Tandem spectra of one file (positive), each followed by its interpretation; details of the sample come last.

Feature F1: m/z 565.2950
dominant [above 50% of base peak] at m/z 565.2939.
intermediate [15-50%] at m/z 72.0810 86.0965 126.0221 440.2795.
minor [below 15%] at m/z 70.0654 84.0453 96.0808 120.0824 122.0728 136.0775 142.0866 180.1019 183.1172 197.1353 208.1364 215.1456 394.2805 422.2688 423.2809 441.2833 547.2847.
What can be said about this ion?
Formula candidates: C29H45N2O7S+ (93% of fragment height). Precursor loses H2O to 547.2847. Fragments with one fitting formula: 142.0866 C7H12NO2+, 96.0808 C6H10N+, 86.0965 C5H12N+, 84.0453 C4H6NO+, 72.0810 C4H10N+, 70.0654 C4H8N+. RT = 2.9 min

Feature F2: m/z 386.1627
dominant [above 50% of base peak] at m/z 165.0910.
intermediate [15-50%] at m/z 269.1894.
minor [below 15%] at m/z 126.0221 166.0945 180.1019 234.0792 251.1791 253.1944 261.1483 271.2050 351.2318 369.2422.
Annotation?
Tentatively alpha-CEHC taurine, Cc1c(C)c2c(c(C)c1O)CCC(C)(CCC(=O)NCCS(=O)(=O)O)O2 (C18H27NO6S, [M+H]+). RT = 3.0 min.
Fragment ions: 261.1483 = C16H21O3+ | 234.0792 = C9H16NO4S+ | 180.1019 = C10H14NO2+ | 165.0910 = C10H13O2+ | 126.0221 = C2H8NO3S+
Ranked candidates for C18H27NO6S [M+H]+: alpha-CEHC taurine, Cc1c(C)c2c(c(C)c1O)CCC(C)(CCC(=O)NCCS(=O)(=O)O)O2 (0.64) | not listed (0.36)

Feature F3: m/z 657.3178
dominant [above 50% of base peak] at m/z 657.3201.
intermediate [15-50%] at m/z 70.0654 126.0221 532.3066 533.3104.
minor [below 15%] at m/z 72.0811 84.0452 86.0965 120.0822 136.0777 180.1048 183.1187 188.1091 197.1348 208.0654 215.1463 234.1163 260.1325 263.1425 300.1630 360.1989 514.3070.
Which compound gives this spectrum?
Fragments with one fitting formula: 86.0965 C5H12N+, 84.0452 C4H6NO+, 72.0811 C4H10N+, 70.0654 C4H8N+. RT = 3.0 min

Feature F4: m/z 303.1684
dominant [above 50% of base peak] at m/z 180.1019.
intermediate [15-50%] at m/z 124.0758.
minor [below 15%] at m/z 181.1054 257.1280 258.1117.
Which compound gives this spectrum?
Tentative composition C17H23N2O3+. RT = 2.9 min.
Fragment ions: 258.1117 = C15H16NO3+ loss of C2H7N | 257.1280 = C15H17N2O2+ loss of C2H6O | 180.1019 = C10H14NO2+ | 124.0758 = C7H10NO+

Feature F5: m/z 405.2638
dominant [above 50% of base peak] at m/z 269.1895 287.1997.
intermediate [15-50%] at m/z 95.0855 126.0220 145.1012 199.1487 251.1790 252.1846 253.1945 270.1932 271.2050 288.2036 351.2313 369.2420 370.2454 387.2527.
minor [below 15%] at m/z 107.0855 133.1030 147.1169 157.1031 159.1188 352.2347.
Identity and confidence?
Precursor loses H2O to 387.2527, 2 H2O to 369.2420, 3 H2O to 351.2313. Fragments with one fitting formula: 147.1169 C11H15+, 145.1012 C11H13+, 107.0855 C8H11+, 95.0855 C7H11+. RT = 3.0 min

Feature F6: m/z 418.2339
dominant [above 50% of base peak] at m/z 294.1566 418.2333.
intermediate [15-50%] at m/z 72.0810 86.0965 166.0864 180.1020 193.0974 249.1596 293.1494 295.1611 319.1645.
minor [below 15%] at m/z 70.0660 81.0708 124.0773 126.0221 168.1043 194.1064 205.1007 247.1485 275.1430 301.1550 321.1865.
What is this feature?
Formula candidates: C22H32N3O5+ (84% of fragment height). Fragments with one fitting formula: 86.0965 C5H12N+, 81.0708 C6H9+, 72.0810 C4H10N+, 70.0660 C4H8N+. RT = 3.0 min

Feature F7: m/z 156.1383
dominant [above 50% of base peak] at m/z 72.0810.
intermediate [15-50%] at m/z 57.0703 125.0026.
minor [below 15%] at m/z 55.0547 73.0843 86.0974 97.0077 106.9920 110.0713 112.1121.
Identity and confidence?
Likely formula C9H17NO ([M+H]+, ion C9H18NO+). RT = 3.0 min.
Fragment ions: 112.1121 = C7H14N+ loss of C2H4O | 86.0974 = C5H12N+ loss of C4H6O | 72.0810 = C4H10N+ loss of C5H8O | 57.0703 = C4H9+ loss of C5H9NO | 55.0547 = C4H7+

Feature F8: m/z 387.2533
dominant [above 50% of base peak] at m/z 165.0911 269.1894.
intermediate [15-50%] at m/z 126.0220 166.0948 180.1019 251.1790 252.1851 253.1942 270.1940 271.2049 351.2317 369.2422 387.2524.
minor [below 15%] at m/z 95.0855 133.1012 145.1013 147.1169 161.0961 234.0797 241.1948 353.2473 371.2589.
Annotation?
Tentative composition C24H35O4+. RT = 3.0 min.
Fragment ions: 387.2524 = C24H35O4+ (precursor) | 369.2422 = C24H33O3+ loss of H2O | 351.2317 = C24H31O2+ loss of 2 H2O | 271.2049 = C19H27O+ | 269.1894 = C19H25O+ | 253.1942 = C19H25+ | 251.1790 = C19H23+ | 241.1948 = C18H25+ | 165.0911 = C10H13O2+ | 161.0961 = C11H13O+ | 147.1169 = C11H15+ | 145.1013 = C11H13+ | 133.1012 = C10H13+ | 95.0855 = C7H11+

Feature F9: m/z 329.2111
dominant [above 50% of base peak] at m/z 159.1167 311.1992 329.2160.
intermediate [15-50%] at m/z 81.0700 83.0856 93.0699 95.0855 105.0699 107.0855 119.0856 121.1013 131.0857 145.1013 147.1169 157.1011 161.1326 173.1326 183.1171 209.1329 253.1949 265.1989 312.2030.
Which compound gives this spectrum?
Fragments with one fitting formula: 173.1326 C13H17+, 161.1326 C12H17+, 159.1167 C12H15+, 157.1011 C12H13+, 147.1169 C11H15+, 145.1013 C11H13+, 131.0857 C10H11+, 121.1013 C9H13+, 119.0856 C9H11+, 107.0855 C8H11+, 105.0699 C8H9+, 95.0855 C7H11+, 93.0699 C7H9+, 83.0856 C6H11+, 81.0700 C6H9+. RT = 2.9 min

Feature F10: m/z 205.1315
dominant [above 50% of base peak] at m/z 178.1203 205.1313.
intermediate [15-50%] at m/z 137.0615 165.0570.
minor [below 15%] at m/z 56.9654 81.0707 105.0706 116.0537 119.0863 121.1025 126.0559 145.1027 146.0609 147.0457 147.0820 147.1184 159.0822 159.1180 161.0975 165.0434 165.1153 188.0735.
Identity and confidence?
Tentative composition C10H18N2NaO+. This scan alone may not settle the call. RT = 3.0 min

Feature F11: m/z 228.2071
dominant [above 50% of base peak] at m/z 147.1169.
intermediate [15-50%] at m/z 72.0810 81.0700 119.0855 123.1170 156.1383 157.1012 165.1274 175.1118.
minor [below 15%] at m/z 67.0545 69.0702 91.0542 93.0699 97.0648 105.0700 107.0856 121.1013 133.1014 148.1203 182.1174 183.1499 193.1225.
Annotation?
Tentative composition C12H26N3O+. The call may need more than this one scan. RT = 3.0 min

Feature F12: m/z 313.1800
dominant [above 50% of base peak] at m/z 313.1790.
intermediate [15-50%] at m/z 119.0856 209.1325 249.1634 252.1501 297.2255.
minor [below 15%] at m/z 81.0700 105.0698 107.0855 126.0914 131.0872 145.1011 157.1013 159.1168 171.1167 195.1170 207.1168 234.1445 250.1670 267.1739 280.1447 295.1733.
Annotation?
Precursor loses CH2O2 to 267.1739, CH2O2 + H2O to 249.1634. Fragments with one fitting formula: 171.1167 C13H15+, 159.1168 C12H15+, 157.1013 C12H13+, 145.1011 C11H13+, 119.0856 C9H11+, 107.0855 C8H11+, 105.0698 C8H9+, 81.0700 C6H9+. RT = 2.9 min

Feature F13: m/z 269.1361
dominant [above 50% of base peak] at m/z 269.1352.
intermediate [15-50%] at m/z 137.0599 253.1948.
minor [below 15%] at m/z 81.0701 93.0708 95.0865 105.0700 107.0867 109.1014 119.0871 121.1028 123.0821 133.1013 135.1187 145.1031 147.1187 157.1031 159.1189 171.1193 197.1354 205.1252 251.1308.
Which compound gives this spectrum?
Likely formula C12H22O5 ([M+Na]+, ion C12H22NaO5+). RT = 2.9 min

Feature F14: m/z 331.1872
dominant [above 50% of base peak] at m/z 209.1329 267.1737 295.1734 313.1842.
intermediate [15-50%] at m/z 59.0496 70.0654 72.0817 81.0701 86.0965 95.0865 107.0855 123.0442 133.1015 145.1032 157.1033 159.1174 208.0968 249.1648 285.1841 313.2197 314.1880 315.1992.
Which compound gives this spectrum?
Fragments with one fitting formula: 159.1174 C12H15+, 133.1015 C10H13+, 107.0855 C8H11+, 95.0865 C7H11+, 86.0965 C5H12N+, 81.0701 C6H9+, 72.0817 C4H10N+, 70.0654 C4H8N+, 59.0496 C3H7O+. RT = 2.9 min

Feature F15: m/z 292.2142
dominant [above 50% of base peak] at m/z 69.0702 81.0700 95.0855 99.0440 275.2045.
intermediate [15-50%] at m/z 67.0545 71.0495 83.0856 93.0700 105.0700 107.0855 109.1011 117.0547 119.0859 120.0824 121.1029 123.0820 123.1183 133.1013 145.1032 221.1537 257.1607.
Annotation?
Fragments with one fitting formula: 83.0856 C6H11+, 81.0700 C6H9+, 71.0495 C4H7O+, 69.0702 C5H9+, 67.0545 C5H7+. RT = 2.9 min

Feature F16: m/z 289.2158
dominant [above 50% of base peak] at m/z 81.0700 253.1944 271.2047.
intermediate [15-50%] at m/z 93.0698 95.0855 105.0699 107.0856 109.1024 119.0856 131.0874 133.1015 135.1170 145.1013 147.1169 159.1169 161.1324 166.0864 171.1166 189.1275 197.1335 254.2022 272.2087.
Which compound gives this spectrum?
Precursor loses H2O to 271.2047, 2 H2O to 253.1944. Fragments with one fitting formula: 171.1166 C13H15+, 161.1324 C12H17+, 159.1169 C12H15+, 147.1169 C11H15+, 145.1013 C11H13+, 135.1170 C10H15+, 133.1015 C10H13+, 119.0856 C9H11+, 107.0856 C8H11+, 105.0699 C8H9+, 95.0855 C7H11+, 93.0698 C7H9+, 81.0700 C6H9+. RT = 2.9 min

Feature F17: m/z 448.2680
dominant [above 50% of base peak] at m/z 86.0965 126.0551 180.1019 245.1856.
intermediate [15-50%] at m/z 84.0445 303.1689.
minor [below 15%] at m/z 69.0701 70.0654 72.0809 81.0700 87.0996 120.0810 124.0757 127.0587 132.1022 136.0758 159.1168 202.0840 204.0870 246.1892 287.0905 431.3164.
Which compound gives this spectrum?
Fragments with one fitting formula: 132.1022 C6H14NO2+, 120.0810 C8H10N+, 86.0965 C5H12N+, 84.0445 C4H6NO+, 81.0700 C6H9+, 72.0809 C4H10N+, 70.0654 C4H8N+, 69.0701 C5H9+. RT = 2.9 min

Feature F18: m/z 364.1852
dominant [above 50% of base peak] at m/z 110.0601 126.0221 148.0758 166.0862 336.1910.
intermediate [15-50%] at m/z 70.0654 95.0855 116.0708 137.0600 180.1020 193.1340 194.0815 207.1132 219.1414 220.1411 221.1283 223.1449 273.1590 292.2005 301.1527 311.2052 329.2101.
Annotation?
Precursor loses CO to 336.1910. Fragments with one fitting formula: 116.0708 C5H10NO2+, 95.0855 C7H11+, 70.0654 C4H8N+. RT = 3.0 min

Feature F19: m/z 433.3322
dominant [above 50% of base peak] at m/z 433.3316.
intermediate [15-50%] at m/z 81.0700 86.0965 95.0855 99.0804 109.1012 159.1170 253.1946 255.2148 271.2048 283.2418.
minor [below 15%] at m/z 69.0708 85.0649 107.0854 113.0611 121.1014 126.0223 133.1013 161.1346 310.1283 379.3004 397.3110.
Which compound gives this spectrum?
Precursor loses 2 H2O to 397.3110, 3 H2O to 379.3004. Fragments with one fitting formula: 159.1170 C12H15+, 133.1013 C10H13+, 121.1014 C9H13+, 109.1012 C8H13+, 107.0854 C8H11+, 95.0855 C7H11+, 86.0965 C5H12N+, 81.0700 C6H9+, 69.0708 C5H9+. RT = 3.0 min

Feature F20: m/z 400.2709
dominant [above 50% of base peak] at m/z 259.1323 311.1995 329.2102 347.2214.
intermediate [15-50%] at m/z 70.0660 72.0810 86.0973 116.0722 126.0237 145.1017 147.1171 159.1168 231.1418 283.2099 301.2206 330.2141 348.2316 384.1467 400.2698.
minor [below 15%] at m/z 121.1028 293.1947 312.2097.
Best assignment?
Tentative composition C21H38NO6+. This scan alone may not settle the call. RT = 3.0 min.
Fragment ions: 400.2698 = C21H38NO6+ (precursor) | 348.2316 = C21H32O4+• | 347.2214 = C21H31O4+ loss of 2 H2O + NH3 | 329.2102 = C21H29O3+ loss of H9NO3 | 312.2097 = C21H28O2+• | 311.1995 = C21H27O2+ loss of H11NO4 | 293.1947 = C14H29O6+ | 159.1168 = C12H15+ | 147.1171 = C11H15+ | 145.1017 = C11H13+

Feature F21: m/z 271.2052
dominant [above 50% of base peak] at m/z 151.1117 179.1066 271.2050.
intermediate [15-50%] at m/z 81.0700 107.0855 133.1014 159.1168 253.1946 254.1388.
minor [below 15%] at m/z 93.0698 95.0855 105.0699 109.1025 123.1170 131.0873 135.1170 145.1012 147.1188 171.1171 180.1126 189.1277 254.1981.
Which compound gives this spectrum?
The ion is C19H27O+. RT = 2.9 min.
Fragment ions: 271.2050 = C19H27O+ (precursor) | 253.1946 = C19H25+ loss of H2O | 189.1277 = C13H17O+ loss of C6H10 | 171.1171 = C13H15+ | 159.1168 = C12H15+ | 151.1117 = C10H15O+ | 145.1012 = C11H13+ | 135.1170 = C10H15+ | 133.1014 = C10H13+ | 123.1170 = C9H15+ | 107.0855 = C8H11+ | 105.0699 = C8H9+ | 95.0855 = C7H11+ | 93.0698 = C7H9+ | 81.0700 = C6H9+

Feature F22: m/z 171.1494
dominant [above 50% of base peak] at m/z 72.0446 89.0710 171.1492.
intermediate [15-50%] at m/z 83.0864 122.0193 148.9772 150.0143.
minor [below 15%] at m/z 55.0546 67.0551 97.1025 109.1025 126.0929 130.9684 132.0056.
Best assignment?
Tentatively 3-Cyclohexyl-1,1-dimethylurea, CN(C)C(=O)NC1CCCCC1 (C9H18N2O, [M+H]+). RT = 3.0 min.
Fragment ions: 171.1492 = C9H19N2O+ (precursor) | 89.0710 = C3H9N2O+ loss of C6H10 | 83.0864 = C6H11+ loss of C3H8N2O | 72.0446 = C3H6NO+ loss of C6H13N | 67.0551 = C5H7+ | 55.0546 = C4H7+
Ranked candidates for C9H18N2O [M+H]+: 3-Cyclohexyl-1,1-dimethylurea, CN(C)C(=O)NC1CCCCC1 (0.62) | not listed (0.38)

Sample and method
Organism: Mus musculus
Instrument: Q-Exactive
Preparation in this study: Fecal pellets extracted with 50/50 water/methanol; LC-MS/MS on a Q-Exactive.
Cage: 10
Latitude and longitude as deposited: 32.84 N, 117.26 W
Genotype: LDLR knockout
Material: feces
Setting: In chamber
Medium: high-fat diet
Treatment: intermittent hypoxia (IHH)
Time: collection 7
Dose: 4 weeks
Extract: 50/50 water/methanol
Data set: Mouse Fecal Metabolites
MassIVE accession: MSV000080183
